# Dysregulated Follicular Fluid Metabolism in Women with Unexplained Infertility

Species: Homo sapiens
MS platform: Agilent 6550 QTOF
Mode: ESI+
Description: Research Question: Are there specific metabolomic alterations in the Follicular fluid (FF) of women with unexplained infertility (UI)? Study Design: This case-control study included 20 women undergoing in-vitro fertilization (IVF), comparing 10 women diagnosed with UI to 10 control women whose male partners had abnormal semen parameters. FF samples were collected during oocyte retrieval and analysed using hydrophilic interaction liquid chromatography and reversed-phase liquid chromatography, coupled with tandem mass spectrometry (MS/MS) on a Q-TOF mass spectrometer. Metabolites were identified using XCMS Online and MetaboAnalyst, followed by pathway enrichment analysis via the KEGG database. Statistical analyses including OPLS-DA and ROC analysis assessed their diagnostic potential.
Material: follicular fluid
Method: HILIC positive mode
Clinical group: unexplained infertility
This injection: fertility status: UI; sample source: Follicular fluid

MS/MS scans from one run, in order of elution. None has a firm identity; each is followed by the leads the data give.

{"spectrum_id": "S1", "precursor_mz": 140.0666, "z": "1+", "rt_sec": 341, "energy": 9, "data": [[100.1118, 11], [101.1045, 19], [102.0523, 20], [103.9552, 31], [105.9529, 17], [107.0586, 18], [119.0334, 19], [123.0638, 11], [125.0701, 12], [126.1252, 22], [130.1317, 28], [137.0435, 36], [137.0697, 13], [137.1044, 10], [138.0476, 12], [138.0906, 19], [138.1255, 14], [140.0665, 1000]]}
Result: Ion formula probably C5H11NNaO2+. Another ion of the same compound would help confirm this.

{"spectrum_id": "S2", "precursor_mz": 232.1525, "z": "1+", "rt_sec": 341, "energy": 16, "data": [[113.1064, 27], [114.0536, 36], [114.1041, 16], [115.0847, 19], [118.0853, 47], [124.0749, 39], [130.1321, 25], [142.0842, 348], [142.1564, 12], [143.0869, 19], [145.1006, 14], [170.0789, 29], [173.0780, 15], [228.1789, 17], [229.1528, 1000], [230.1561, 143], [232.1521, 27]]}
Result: Ion formula probably C11H22NO4+. A better scan would help confirm this. Some main peaks are unassigned, so the spectrum may be mixed.

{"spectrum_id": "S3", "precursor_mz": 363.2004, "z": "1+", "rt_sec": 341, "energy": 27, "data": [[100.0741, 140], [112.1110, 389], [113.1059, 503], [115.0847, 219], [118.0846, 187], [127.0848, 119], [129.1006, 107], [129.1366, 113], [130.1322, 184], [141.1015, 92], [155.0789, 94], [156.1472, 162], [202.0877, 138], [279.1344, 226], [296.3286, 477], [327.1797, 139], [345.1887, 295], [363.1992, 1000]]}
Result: Losses from the precursor: H2O to 345.1887, 2 H2O to 327.1797. Small ions: 141.1015 C7H13N2O+, 130.1322 C6H16N3+, 118.0846 C5H12NO2+, 115.0847 C5H11N2O+, 113.1059 C6H13N2+, 112.1110 C7H14N+. No confident formula. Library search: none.

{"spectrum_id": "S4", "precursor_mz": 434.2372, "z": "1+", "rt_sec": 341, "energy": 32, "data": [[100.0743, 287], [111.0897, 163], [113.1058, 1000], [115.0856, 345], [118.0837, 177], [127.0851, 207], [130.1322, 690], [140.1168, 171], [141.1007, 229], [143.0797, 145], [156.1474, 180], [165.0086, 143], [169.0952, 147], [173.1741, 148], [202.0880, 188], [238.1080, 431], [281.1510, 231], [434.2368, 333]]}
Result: Small ions: 173.1741 C8H21N4+, 156.1474 C8H18N3+, 143.0797 C6H11N2O2+, 140.1168 C7H14N3+, 130.1322 C6H16N3+, 115.0856 C5H11N2O+, 113.1058 C6H13N2+. No confident formula. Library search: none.

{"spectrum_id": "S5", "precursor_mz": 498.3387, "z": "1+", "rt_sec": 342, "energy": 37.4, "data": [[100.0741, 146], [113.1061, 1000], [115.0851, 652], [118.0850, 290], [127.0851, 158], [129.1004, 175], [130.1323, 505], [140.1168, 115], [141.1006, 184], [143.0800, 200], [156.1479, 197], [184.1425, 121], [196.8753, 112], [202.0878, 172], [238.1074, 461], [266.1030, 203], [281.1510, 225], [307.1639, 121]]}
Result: Small ions: 156.1479 C8H18N3+, 143.0800 C6H11N2O2+, 140.1168 C7H14N3+, 130.1323 C6H16N3+, 118.0850 C5H12NO2+, 115.0851 C5H11N2O+, 113.1061 C6H13N2+. No confident formula. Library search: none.

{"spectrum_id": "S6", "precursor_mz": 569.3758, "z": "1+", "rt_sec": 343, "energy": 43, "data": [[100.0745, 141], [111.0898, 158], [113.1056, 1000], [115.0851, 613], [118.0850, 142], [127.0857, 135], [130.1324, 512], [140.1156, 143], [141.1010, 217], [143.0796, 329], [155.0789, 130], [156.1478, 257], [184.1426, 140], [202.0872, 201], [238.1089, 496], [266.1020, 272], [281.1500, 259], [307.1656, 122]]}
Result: Small ions: 156.1478 C8H18N3+, 143.0796 C6H11N2O2+, 130.1324 C6H16N3+, 127.0857 C6H11N2O+, 118.0850 C5H12NO2+, 115.0851 C5H11N2O+, 113.1056 C6H13N2+. No confident formula. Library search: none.

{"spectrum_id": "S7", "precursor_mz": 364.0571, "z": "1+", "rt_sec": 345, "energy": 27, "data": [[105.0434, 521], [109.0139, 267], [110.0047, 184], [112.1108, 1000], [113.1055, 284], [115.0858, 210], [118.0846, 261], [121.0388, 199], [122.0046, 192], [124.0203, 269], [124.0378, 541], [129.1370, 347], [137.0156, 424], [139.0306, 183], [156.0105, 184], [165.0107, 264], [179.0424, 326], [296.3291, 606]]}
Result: Small ions: 129.1370 C7H17N2+, 118.0846 C5H12NO2+, 115.0858 C5H11N2O+, 113.1055 C6H13N2+, 112.1108 C7H14N+, 105.0434 C6H5N2+. No confident formula. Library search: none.

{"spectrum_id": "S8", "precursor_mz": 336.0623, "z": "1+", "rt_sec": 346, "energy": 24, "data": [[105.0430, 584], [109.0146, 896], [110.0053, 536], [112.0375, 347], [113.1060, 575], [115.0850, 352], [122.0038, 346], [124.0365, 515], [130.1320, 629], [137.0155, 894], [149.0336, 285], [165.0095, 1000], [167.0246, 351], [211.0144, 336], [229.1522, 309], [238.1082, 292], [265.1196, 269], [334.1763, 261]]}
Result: Small ions: 130.1320 C6H16N3+, 115.0850 C5H11N2O+, 113.1060 C6H13N2+, 112.0375 C5H6NO2+, 105.0430 C6H5N2+. No confident formula. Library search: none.

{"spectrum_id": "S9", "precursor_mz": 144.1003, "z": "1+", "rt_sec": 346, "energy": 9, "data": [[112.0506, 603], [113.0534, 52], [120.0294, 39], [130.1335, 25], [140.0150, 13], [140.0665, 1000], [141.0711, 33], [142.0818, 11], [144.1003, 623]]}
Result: The ion is C7H14NO2+. A better scan would help confirm this.

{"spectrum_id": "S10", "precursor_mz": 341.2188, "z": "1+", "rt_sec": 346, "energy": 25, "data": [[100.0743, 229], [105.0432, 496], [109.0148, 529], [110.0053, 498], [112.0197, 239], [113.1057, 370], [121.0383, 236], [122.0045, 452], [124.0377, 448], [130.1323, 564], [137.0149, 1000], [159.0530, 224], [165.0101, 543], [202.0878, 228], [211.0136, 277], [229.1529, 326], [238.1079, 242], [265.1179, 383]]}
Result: Small ions: 130.1323 C6H16N3+, 113.1057 C6H13N2+, 105.0432 C6H5N2+. No confident formula. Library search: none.

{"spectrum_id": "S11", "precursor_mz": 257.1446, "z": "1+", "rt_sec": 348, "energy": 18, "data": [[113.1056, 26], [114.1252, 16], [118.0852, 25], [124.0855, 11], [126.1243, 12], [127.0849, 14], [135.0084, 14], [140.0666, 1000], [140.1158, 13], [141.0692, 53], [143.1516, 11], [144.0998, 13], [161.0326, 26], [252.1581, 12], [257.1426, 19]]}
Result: Ion formula probably C10H22N2NaO4+. Estimated probability 0.84.
Annotated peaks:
  140.0666: C5H11NNaO2+
  257.1426: C10H22N2NaO4+ (precursor)

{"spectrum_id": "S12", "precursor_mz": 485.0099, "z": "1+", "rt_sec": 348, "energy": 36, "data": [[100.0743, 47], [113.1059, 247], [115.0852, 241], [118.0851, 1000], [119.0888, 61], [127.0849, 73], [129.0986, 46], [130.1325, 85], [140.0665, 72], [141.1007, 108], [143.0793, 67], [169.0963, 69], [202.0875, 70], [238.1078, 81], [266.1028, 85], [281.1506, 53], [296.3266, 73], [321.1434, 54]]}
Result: Small ions: 130.1325 C6H16N3+, 118.0851 C5H12NO2+, 115.0852 C5H11N2O+, 113.1059 C6H13N2+. No confident formula. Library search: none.

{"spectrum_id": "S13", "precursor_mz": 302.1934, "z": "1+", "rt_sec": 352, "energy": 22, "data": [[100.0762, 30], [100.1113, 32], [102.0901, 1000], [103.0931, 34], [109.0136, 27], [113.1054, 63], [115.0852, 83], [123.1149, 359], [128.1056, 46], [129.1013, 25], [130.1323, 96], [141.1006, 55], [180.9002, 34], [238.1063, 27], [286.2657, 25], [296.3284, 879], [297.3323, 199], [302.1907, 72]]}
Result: Ion formula probably C15H28NO5+. Estimated probability 0.51.
Annotated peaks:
  102.0901: C5H12NO+
  123.1149: C9H15+
  128.1056: C7H14NO+
  302.1907: C15H28NO5+ (precursor)

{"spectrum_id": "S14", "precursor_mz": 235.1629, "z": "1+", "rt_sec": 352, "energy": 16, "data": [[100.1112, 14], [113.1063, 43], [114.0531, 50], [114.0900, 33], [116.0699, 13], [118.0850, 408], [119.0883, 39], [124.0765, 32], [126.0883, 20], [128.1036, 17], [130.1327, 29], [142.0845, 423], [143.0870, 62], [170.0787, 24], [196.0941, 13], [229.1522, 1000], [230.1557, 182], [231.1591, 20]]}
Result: Ion formula probably C10H23N2O4+. Another ion of the same compound would help confirm this. Some main peaks are unassigned, so the spectrum may be mixed.

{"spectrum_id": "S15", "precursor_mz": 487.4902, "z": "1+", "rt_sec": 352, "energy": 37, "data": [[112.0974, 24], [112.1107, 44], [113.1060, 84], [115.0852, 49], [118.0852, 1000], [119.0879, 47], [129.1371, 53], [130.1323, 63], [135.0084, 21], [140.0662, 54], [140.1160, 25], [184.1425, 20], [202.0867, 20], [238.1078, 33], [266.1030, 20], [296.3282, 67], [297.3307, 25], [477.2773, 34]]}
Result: Small ions: 130.1323 C6H16N3+, 129.1371 C7H17N2+, 118.0852 C5H12NO2+, 113.1060 C6H13N2+. No confident formula. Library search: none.

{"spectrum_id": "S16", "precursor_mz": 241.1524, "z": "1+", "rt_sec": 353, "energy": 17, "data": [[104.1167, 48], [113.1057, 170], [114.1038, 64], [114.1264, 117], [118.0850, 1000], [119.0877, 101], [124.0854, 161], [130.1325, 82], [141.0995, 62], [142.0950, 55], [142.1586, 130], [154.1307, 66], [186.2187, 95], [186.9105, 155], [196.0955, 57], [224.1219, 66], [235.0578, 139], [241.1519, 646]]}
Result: Ion formula probably C12H21N2O3+. Estimated probability 0.60.
Annotated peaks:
  113.1057: C6H13N2+
  114.1264: C7H16N+
  118.0850: C5H12NO2+
  142.1586: C9H20N+ (C3HNO3 lost)
  196.0955: C10H14NO3+ (C2H7N lost)
  241.1519: C12H21N2O3+ (precursor)

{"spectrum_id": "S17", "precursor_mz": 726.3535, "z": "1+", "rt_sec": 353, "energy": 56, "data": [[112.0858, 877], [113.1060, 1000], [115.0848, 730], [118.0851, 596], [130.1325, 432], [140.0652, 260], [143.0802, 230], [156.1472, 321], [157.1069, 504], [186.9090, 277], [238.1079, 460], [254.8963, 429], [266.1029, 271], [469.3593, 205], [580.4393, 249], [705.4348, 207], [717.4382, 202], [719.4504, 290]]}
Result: Small ions: 157.1069 C6H13N4O+, 143.0802 C6H11N2O2+, 130.1325 C6H16N3+, 118.0851 C5H12NO2+, 115.0848 C5H11N2O+, 113.1060 C6H13N2+, 112.0858 C5H10N3+. No confident formula. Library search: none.

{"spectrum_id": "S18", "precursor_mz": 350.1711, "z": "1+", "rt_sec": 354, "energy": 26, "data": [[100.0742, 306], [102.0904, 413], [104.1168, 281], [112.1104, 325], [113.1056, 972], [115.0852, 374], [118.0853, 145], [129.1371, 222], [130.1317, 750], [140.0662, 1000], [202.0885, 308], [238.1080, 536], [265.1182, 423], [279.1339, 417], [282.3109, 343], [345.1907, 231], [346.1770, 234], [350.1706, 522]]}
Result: Small ions: 129.1371 C7H17N2+, 118.0853 C5H12NO2+, 115.0852 C5H11N2O+, 113.1056 C6H13N2+, 112.1104 C7H14N+, 104.1168 C4H14N3+. No confident formula. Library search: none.

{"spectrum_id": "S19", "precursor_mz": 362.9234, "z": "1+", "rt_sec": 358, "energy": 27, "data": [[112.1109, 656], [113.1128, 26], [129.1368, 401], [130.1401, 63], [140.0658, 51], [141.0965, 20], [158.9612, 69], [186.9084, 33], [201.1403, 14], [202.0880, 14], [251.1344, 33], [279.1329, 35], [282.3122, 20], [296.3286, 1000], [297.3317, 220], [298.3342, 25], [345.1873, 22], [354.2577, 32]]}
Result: Small ions: 129.1368 C7H17N2+, 112.1109 C7H14N+. No confident formula. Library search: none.

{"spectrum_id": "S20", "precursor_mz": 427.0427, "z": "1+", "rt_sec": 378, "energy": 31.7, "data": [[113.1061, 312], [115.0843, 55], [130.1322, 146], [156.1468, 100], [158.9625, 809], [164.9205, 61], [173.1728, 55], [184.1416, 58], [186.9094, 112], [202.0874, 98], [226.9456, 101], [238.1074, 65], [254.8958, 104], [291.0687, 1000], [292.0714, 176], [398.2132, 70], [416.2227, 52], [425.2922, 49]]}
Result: Small ions: 130.1322 C6H16N3+, 113.1061 C6H13N2+. No confident formula. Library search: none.

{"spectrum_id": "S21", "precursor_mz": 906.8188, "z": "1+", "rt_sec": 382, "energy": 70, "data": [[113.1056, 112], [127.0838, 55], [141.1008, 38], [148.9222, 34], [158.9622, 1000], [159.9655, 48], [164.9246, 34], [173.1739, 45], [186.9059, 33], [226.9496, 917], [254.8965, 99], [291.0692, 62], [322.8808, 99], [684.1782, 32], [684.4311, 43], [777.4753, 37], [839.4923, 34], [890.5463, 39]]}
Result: Likely salt cluster ion: C13H9O22F6Na12+. A better scan would help confirm this. Estimated probability 0.82.

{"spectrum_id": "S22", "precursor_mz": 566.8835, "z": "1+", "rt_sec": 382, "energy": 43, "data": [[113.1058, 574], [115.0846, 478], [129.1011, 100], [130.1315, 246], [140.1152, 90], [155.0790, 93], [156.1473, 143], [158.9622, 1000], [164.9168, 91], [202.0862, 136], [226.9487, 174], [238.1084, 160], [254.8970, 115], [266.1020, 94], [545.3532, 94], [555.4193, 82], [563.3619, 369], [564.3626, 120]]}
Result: Small ions: 156.1473 C8H18N3+, 113.1058 C6H13N2+. No confident formula. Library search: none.

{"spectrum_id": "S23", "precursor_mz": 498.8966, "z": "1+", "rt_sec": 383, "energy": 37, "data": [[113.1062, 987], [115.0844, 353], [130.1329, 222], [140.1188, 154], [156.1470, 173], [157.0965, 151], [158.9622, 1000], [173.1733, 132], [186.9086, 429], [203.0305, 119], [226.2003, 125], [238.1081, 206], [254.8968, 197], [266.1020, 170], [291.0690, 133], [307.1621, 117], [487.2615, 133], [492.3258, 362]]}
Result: Small ions: 130.1329 C6H16N3+, 113.1062 C6H13N2+. No confident formula. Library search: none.

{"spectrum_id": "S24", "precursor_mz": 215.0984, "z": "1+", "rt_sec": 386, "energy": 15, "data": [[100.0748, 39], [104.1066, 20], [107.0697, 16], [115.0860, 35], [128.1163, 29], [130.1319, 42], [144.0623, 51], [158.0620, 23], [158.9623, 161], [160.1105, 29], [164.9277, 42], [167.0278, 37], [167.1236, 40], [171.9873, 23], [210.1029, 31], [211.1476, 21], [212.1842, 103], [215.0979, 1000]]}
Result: Ion formula probably C7H16N2NaO4+. A better scan would help confirm this.

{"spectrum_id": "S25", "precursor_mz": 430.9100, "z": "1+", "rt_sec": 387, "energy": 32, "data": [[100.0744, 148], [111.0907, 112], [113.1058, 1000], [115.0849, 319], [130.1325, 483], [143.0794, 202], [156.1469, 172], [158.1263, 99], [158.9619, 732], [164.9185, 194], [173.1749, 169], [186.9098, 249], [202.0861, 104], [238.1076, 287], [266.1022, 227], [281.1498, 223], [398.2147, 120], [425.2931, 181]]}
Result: Small ions: 173.1749 C8H21N4+, 143.0794 C6H11N2O2+, 130.1325 C6H16N3+, 115.0849 C5H11N2O+, 113.1058 C6H13N2+, 111.0907 C6H11N2+. No confident formula. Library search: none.
